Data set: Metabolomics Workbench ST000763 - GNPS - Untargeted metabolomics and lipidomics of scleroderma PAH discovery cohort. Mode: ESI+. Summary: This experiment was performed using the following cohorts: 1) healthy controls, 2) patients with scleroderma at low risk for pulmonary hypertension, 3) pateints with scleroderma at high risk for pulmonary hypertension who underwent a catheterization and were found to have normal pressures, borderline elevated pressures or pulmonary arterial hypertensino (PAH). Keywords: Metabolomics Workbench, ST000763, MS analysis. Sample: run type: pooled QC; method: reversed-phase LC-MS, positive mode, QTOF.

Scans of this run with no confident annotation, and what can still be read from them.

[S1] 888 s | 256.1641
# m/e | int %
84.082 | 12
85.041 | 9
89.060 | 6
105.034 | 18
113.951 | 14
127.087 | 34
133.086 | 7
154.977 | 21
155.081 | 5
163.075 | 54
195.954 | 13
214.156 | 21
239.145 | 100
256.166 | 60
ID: Low-mass fragments fit 133.086 C6H13O3+, 89.060 C4H9O2+.

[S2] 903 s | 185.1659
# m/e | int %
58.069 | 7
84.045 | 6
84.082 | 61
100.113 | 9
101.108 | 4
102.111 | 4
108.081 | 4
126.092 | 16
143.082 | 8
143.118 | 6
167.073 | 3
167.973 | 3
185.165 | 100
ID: Ion formula probably C10H21N2O+. This scan alone may not settle the call.

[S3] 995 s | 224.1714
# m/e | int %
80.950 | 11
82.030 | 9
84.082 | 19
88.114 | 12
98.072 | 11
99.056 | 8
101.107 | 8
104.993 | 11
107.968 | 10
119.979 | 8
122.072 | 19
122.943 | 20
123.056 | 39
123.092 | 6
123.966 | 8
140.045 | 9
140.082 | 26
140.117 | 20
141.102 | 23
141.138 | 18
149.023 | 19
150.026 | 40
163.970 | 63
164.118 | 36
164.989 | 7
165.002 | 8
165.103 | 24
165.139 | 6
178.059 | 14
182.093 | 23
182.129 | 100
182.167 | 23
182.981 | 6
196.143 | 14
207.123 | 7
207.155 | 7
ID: Low-mass fragments fit 141.138 C8H17N2+, 101.107 C5H13N2+.

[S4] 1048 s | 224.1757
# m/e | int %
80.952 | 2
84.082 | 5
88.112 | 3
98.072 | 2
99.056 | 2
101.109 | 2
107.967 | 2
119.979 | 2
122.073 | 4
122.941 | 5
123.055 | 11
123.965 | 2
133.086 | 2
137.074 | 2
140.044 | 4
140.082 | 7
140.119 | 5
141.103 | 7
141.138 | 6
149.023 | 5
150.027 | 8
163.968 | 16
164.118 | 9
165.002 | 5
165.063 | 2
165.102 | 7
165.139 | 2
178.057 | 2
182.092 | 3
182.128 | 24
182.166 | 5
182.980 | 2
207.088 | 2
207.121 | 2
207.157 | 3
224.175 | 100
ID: Mass differences fit C3H6 to 182.128, C3H9N to 165.102. Low-mass fragments fit 165.139 C10H17N2+, 164.118 C9H14N3+, 141.138 C8H17N2+, 141.103 C7H13N2O+, 140.082 C6H10N3O+, 99.056 C4H7N2O+, 88.112 C5H14N+.

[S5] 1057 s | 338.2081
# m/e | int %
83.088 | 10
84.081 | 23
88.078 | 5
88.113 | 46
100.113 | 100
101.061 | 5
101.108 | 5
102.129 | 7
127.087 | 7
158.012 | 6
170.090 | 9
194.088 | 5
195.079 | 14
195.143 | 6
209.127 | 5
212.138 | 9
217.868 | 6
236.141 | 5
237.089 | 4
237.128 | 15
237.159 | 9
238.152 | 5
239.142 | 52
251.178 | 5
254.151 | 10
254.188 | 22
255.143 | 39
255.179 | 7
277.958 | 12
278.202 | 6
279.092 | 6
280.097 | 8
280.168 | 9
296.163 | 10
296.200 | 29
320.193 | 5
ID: Candidate ion formulas, none certain: C17H28N3O4+, score 0.30. Low-mass fragments fit 127.087 C6H11N2O+, 101.108 C5H13N2+, 101.061 C5H9O2+, 100.113 C6H14N+, 88.113 C5H14N+, 84.081 C5H10N+.

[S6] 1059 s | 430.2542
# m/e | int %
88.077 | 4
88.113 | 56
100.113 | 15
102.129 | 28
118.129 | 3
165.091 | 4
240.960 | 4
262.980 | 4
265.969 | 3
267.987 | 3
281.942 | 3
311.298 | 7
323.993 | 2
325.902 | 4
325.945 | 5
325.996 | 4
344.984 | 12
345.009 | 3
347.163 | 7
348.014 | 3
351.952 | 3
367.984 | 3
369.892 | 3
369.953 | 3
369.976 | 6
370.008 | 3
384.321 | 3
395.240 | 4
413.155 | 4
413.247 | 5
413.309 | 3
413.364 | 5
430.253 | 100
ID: Low-mass fragments fit 100.113 C6H14N+, 88.077 C4H10NO+.

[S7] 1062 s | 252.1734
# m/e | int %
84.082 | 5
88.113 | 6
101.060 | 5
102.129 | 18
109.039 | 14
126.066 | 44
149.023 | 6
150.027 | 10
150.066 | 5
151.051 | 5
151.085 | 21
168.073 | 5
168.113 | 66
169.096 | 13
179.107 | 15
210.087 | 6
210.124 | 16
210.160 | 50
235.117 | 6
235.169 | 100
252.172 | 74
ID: Low-mass fragments fit 88.113 C5H14N+.

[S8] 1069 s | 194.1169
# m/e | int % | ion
58.068 | 4 | 
77.040 | 4 | 
107.050 | 23 | C7H7O+
135.044 | 51 | C8H7O2+
194.118 | 100 | C11H16NO2+ (precursor)
ID: [M]+ of C11H16NO2; best candidate, uncertain: (4-carboxyphenyl)methyl-trimethylazanium, C[N+](C)(C)Cc1ccc(C(=O)O)cc1.
Chance of each structure for C11H16NO2 [M]+: (4-carboxyphenyl)methyl-trimethylazanium, C[N+](C)(C)Cc1ccc(C(=O)O)cc1 (0.55); (3-carboxyphenyl)methyl-trimethylazanium, C[N+](C)(C)Cc1cccc(C(=O)O)c1 (0.06); something else (0.39)

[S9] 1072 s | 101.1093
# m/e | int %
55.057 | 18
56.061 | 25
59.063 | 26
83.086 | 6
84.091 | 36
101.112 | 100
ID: Mass differences fit C3H6 to 59.063.

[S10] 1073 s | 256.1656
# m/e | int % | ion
77.044 | 5 | 
84.083 | 14 | 
85.047 | 6 | 
88.113 | 5 | C5H14N+
89.061 | 10 | 
101.111 | 7 | 
102.097 | 5 | 
105.034 | 18 | C7H5O+
113.948 | 4 | 
127.088 | 36 | C6H11N2O+
133.081 | 4 | 
155.044 | 6 | 
155.082 | 13 | C7H11N2O2+
155.125 | 10 | 
163.074 | 54 | 
169.103 | 7 | 
173.090 | 9 | 
173.129 | 9 | C8H17N2O2+
197.095 | 17 | 
214.158 | 20 | 
239.140 | 100 | C12H19N2O3+
256.168 | 86 | C12H22N3O3+ (precursor)
ID: Ion formula probably C12H22N3O3+. This scan alone may not settle the call.

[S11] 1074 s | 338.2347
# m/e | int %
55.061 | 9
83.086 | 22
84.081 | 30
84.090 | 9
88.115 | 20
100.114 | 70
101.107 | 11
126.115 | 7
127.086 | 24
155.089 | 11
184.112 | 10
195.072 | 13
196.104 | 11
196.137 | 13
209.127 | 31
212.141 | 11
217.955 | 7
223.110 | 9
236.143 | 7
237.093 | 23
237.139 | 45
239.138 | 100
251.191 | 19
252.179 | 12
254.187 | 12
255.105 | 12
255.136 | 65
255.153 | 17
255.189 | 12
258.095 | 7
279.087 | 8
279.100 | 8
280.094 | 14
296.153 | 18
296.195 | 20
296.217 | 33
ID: Low-mass fragments fit 101.107 C5H13N2+, 84.081 C5H10N+, 83.086 C6H11+.

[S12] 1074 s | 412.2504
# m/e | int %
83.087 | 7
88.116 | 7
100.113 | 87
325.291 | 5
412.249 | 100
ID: Candidate ion formulas, none certain: C25H34NO4+, score 0.09. Low-mass fragments fit 100.113 C6H14N+.

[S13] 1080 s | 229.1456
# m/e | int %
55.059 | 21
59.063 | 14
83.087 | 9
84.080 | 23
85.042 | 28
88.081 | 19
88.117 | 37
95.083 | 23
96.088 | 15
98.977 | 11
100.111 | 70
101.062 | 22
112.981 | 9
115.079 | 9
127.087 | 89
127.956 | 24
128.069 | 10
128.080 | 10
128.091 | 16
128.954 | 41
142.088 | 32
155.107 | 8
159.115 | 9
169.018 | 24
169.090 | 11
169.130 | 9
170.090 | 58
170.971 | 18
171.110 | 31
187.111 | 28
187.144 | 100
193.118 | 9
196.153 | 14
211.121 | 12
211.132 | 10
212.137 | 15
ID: Low-mass fragments fit 155.107 C9H15O2+, 100.111 C6H14N+, 84.080 C5H10N+.

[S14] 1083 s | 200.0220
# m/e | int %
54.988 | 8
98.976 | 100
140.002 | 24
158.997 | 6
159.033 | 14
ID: Reads as calcium adduct ion (CaC6H10NO4+).

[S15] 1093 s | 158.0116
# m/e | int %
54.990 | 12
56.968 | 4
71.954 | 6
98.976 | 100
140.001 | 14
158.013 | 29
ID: Reads as inorganic or metal-containing ion.

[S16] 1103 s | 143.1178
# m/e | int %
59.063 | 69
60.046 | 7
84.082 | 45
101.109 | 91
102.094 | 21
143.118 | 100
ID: Ion formula probably C7H15N2O+. Another ion of the same compound would help confirm this.

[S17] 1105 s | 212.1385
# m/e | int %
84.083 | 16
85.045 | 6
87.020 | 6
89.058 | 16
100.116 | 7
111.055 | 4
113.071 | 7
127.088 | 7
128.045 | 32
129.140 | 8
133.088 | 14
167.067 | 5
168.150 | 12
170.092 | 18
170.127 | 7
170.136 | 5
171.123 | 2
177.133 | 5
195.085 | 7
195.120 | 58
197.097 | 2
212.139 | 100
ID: Mass differences fit C3H6 to 170.092, CO2 to 168.150. Low-mass fragments fit 170.092 C7H12N3O2+, 127.088 C6H11N2O+, 113.071 C5H9N2O+, 111.055 C5H7N2O+.

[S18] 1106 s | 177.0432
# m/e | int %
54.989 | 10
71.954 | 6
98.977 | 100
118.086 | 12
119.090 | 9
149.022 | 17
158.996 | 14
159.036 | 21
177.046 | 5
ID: Reads as metal adduct ion.
